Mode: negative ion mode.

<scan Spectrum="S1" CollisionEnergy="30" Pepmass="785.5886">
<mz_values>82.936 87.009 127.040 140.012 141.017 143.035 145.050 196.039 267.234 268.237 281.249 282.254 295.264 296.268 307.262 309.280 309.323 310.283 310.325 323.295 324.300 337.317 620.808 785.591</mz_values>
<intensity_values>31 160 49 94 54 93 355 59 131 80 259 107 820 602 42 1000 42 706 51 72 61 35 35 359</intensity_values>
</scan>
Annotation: Tentative composition C44H83NO8P-. Class: Glycerophospholipids. The selected precursor is its M+1 isotope peak. It comes off at 16.7 min.

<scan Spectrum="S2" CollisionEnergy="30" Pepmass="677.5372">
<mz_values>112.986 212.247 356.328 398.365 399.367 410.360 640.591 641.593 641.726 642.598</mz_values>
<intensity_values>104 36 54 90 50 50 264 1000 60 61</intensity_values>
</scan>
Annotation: Likely inorganic or metal-containing ion. The spectrum may be mixed. It comes off at 16.7 min.

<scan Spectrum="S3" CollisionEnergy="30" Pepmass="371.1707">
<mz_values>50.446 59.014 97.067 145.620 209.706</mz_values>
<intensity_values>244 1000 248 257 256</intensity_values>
<ann>"" "C2H3O2-" "C6H9O-" "" ""</ann>
</scan>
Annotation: Ion formula C18H27O8-; adduct and structure open. This scan alone may not settle the call. The spectrum may be mixed. It comes off at 16.7 min.

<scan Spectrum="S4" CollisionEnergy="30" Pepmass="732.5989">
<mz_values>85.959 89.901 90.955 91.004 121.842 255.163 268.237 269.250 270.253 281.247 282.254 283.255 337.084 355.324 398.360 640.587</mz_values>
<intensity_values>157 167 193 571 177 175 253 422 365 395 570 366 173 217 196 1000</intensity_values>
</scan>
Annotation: Ion formula C41H82NO9-; adduct and structure open. Another ion of the same compound would help confirm this. It comes off at 16.7 min.

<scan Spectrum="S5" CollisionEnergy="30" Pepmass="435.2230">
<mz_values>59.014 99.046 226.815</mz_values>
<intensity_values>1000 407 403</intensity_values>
<ann>"C2H3O2-" "C5H7O2-" ""</ann>
</scan>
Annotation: Ion formula C20H35O10-; adduct and structure open. This scan alone may not settle the call. It comes off at 16.7 min.

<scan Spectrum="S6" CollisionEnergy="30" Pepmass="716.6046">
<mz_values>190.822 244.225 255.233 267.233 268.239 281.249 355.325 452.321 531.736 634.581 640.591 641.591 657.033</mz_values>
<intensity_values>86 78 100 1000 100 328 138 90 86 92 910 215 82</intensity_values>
<ann>"" "" "C16H31O2-" "C17H31O2-" "" "C18H33O2-" "C25H41N-•" "" "" "" "" "" ""</ann>
</scan>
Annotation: Tentative composition C41H82NO8-. Another ion of the same compound would help confirm this. The spectrum may be mixed. It comes off at 16.7 min.

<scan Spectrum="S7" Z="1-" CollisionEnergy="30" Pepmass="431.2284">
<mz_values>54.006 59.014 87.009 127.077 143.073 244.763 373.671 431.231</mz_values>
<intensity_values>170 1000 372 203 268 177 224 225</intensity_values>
<ann>"" "C2H3O2-" "C3H3O3-" "C7H11O2-" "" "" "" "C21H35O9- precursor"</ann>
</scan>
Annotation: Ion formula C21H35O9-; adduct and structure open. This scan alone may not settle the call. It comes off at 16.7 min.

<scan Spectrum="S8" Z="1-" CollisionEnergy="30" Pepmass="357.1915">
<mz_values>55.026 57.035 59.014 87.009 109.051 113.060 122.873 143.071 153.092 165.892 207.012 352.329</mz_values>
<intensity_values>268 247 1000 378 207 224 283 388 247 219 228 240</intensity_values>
<ann>"" "C3H5O-" "C2H3O2-" "C3H3O3-" "C3H9O4-" "" "" "C7H11O3-" "C9H13O2-" "" "" ""</ann>
</scan>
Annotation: Tentative composition C18H29O7-. The spectrum may be mixed. It comes off at 16.7 min.

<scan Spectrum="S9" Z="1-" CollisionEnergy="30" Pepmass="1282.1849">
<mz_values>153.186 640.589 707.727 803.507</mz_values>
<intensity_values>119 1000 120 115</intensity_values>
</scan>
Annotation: Tentative composition C78H157N2O10-. Another ion of the same compound would help confirm this. Some main peaks are unassigned, so the spectrum may be mixed. It comes off at 16.7 min.

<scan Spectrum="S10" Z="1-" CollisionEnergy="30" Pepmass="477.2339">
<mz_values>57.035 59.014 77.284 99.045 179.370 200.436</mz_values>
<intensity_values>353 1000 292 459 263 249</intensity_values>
<ann>"C3H5O-" "C2H3O2-" "" "C5H7O2-" "" ""</ann>
</scan>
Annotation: Ion formula C22H37O11-; adduct and structure open. Class: Saccharolipids. It comes off at 16.7 min.

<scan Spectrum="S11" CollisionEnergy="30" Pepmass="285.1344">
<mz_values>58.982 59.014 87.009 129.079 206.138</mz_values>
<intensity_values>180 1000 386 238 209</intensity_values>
<ann>"" "C2H3O2-" "C3H3O3-" "" ""</ann>
</scan>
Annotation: Tentative composition C14H21O6-. The spectrum may be mixed. It comes off at 16.7 min.

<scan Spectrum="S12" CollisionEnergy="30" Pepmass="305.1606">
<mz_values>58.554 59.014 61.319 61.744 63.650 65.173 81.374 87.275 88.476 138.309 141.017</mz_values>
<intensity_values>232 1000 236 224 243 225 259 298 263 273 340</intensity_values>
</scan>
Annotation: Tentative composition C14H25O7-. This scan alone may not settle the call. Some main peaks are unassigned, so the spectrum may be mixed. It comes off at 16.7 min.

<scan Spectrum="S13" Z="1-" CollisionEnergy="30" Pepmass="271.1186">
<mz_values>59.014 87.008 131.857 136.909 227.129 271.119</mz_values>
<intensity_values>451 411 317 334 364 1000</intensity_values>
<ann>"C2H3O2-" "C3H3O3-" "" "" "C12H19O4-" "C13H19O6- precursor"</ann>
</scan>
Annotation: Tentative composition C13H19O6-. It comes off at 16.7 min.
Candidates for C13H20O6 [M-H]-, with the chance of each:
  Asperitaconic acid B, C=C(C(=O)O)C(CCCCCCOC(C)=O)C(=O)O: 0.13
  6-Acetoxy-piliformic-acid, CC(=O)OCCCCCC=C(C(=O)O)C(C)C(=O)O: 0.08
  other: 0.79

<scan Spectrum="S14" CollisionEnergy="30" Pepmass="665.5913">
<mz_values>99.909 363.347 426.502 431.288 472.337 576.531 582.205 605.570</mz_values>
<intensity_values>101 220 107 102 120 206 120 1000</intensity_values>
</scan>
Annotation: Ion formula C41H78NO5-; adduct and structure open. The selected precursor is its M+1 isotope peak. The spectrum may be mixed. It comes off at 16.7 min.

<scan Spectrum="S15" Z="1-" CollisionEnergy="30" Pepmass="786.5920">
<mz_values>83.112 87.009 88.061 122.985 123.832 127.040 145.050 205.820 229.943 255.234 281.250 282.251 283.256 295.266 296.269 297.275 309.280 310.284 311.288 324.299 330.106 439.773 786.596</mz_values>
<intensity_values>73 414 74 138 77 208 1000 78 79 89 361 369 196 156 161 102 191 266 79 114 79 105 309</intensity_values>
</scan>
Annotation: Formula: undetermined. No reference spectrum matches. The spectrum may be mixed. It comes off at 16.8 min.

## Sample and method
Source: Caenorhabditis elegans
Instrument: Thermo Orbitrap ID-X Tribrid
Study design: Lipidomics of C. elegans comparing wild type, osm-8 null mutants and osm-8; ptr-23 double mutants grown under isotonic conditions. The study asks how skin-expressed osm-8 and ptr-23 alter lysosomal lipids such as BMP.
Run details: medium: NGM plates with OP50, 51 mM NaCl; material: whole worms (day 1 adults); method: negative mode lipidomics, C18; time: day 1 adult; genotype: wild type
Title: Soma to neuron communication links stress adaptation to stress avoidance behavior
